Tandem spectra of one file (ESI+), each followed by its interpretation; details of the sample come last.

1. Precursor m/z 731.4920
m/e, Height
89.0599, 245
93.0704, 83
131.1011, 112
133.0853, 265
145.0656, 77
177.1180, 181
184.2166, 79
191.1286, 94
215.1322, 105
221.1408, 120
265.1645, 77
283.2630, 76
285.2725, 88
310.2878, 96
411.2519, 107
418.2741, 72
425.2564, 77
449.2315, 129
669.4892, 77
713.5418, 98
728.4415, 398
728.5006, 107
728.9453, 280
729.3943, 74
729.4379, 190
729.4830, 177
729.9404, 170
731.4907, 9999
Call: Small ions: 93.0704 C7H9+, 89.0599 C4H9O2+. Possible markers: 89.0599 (polyethylene glycol unit). No confident formula. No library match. Retention 431 s.

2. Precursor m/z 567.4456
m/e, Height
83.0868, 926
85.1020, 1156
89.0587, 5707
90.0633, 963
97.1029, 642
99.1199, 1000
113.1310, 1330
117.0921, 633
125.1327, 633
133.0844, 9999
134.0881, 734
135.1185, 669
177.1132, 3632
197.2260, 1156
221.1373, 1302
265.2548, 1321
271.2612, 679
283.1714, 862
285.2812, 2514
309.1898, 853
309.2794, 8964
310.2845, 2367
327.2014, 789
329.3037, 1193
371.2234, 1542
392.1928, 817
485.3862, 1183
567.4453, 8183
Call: Ion formula probably C30H63O9+. This scan alone may not settle the call. Retention 423 s.

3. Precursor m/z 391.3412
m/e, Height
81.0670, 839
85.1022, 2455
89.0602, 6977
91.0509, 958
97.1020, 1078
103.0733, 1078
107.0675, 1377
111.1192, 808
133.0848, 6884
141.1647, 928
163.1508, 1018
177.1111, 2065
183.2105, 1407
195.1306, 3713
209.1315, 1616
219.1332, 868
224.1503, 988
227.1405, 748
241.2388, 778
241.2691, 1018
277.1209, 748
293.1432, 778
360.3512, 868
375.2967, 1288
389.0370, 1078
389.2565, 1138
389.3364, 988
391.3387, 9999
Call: Small ions: 89.0602 C4H9O2+. Possible markers: 89.0602 (polyethylene glycol unit). No confident formula. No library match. Retention 429 s.

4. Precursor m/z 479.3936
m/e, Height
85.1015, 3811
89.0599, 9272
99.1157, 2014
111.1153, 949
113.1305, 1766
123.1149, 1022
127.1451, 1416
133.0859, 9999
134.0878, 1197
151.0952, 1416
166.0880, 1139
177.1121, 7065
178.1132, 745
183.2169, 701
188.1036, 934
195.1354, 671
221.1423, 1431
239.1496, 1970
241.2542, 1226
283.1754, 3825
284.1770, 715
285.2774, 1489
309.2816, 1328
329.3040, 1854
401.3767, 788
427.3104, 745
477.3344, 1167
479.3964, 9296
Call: Candidate ion formulas, none certain: C26H55O7+ 0.68. Top candidate: [M+H]+ of C26H54O7. Under C26H55O7+: assigned ions: 329.3040 C20H41O3+, 285.2774 C18H37O2+, 283.1754 C12H27O7+, 239.1496 C10H23O6+, 99.1157 C7H15+, 85.1015 C6H13+. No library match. Retention 426 s.

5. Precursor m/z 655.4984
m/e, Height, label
85.1010, 1065, C6H13+
89.0598, 6655, C4H9O2+
95.0846, 679, C7H11+
111.1187, 669, 
133.0860, 6777, C6H13O3+
177.1129, 5351, 
197.2266, 698, C14H29+
221.1384, 3845, C10H21O5+
241.2524, 716, C16H33O+
265.1655, 1178, 
279.1767, 698, 
283.2606, 1706, 
285.2788, 2573, C18H37O2+
309.1897, 1385, C14H29O7+
309.2752, 5746, 
310.2815, 1225, 
327.2069, 716, 
329.3080, 1413, 
371.2287, 1074, 
415.2559, 1857, 
455.2918, 792, 
459.2812, 1197, C20H43O11+
611.4747, 1442, C32H67O10+
651.9310, 961, 
652.4243, 1140, 
652.9227, 1122, 
653.4171, 989, 
655.4996, 9999, C34H71O11+ (precursor)
Call: Ion formula probably C34H71O11+. This scan alone may not settle the call. (p = 0.80). Retention 421 s.
Possible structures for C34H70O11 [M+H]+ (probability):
  CCCCCCCCCCCCCCOCCOCCOCCOCCOCCOCCOCCOCCOCCOCCO (0.27)
  not listed (0.73)

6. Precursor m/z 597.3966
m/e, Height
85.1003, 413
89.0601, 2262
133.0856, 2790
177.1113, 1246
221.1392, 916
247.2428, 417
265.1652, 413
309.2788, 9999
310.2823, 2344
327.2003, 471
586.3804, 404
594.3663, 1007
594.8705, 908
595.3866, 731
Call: Small ions: 133.0856 C6H13O3+, 89.0601 C4H9O2+. Possible markers: 133.0856 (polyethylene glycol unit), 89.0601 (polyethylene glycol unit). No confident formula. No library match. Retention 421 s.

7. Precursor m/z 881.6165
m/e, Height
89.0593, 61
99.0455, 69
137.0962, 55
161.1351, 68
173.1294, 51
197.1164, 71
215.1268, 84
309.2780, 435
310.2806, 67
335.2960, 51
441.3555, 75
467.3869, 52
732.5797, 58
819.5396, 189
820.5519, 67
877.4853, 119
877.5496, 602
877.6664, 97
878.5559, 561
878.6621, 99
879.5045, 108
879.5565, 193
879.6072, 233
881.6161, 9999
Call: Small ions: 137.0962 C9H13O+, 89.0593 C4H9O2+. No confident formula. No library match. Retention 431 s.

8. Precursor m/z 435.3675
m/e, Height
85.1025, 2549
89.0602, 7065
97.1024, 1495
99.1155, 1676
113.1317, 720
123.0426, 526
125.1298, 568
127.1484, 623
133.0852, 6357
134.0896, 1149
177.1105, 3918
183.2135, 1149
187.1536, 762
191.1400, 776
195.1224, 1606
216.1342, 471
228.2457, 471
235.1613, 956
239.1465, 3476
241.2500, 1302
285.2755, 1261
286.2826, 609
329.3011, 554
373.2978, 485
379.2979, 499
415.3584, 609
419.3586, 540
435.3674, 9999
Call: Composition C24H51O6+; not identified further. This scan alone may not settle the call. Retention 427 s.

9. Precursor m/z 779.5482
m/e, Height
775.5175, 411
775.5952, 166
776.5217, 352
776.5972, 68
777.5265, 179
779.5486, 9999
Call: Ion formula probably C39H80NaO13+. This ion alone may not settle the call. Retention 425 s.

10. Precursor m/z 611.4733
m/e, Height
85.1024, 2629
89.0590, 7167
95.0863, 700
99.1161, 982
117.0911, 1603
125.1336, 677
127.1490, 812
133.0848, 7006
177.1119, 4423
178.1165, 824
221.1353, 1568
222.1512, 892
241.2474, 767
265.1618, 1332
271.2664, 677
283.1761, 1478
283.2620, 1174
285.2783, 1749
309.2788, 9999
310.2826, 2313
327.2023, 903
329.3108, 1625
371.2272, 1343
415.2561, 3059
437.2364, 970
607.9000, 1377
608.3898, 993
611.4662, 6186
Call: Small ions: 117.0911 C6H13O2+, 99.1161 C7H15+, 89.0590 C4H9O2+. Possible markers: 89.0590 (polyethylene glycol unit). No confident formula. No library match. Retention 423 s.

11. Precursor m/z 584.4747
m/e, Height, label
83.0855, 614, C6H11+
85.1002, 1171, C6H13+
87.0449, 528, 
89.0596, 3550, C4H9O2+
97.1019, 593, C7H13+
99.1174, 657, C7H15+
113.1350, 636, 
133.0851, 3834, C6H13O3+
166.0906, 528, 
177.1109, 3450, C8H17O4+
221.1357, 521, 
223.1460, 471, 
265.2518, 678, C18H33O+
285.2774, 564, C18H37O2+
309.2788, 6597, C20H37O2+
310.2815, 857, 
327.2091, 878, 
371.2242, 685, 
523.4231, 999, 
567.4419, 3786, 
568.4593, 1357, 
569.4512, 500, 
581.3718, 721, 
581.9017, 1071, 
582.3493, 943, 
582.4092, 828, 
582.9196, 607, 
584.4734, 9999, C30H66NO9+ (precursor)
Call: Tentatively CCCCCCCCCCCCCCOCCOCCOCCOCCOCCOCCOCCOCCO or a related isomer (C30H62O9, [M+NH4]+). (p = 0.57). Retention 424 s.
Possible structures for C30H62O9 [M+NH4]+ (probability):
  CCCCCCCCCCCCCCOCCOCCOCCOCCOCCOCCOCCOCCO (0.57)
  not listed (0.43)

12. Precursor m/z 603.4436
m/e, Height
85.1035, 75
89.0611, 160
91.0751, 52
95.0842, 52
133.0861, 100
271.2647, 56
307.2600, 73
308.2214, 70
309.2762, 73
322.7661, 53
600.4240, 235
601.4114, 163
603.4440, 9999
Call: Ion formula probably C31H64NaO9+. This ion alone may not settle the call. Retention 429 s.

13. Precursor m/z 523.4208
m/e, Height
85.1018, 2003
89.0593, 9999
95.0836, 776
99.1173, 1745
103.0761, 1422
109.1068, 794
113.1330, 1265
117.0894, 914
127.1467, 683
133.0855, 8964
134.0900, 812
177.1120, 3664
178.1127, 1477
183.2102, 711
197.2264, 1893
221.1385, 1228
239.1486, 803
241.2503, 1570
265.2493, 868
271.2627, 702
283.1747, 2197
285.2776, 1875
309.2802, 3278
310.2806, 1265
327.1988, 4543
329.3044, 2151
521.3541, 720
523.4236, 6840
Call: Small ions: 113.1330 C8H17+, 99.1173 C7H15+, 89.0593 C4H9O2+. Possible markers: 89.0593 (polyethylene glycol unit). No confident formula. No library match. Retention 425 s.

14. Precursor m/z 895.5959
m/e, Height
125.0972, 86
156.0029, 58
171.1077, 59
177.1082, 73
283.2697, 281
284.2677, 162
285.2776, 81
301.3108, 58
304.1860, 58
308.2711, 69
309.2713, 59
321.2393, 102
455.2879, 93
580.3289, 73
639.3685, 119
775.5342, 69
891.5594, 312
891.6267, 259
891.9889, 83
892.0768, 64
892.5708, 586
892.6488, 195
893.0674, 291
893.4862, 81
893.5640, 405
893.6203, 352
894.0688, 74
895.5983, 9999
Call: Ion formula probably C44H88NaO16+. This ion alone may not settle the call. Retention 433 s.

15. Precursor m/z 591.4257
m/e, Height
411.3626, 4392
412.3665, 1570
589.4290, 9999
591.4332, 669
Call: C35H59O7+; most likely C35H58O7 as [M+H]+. No structure assigned. Much of the strong signal is not assigned to this ion. Retention 421 s.
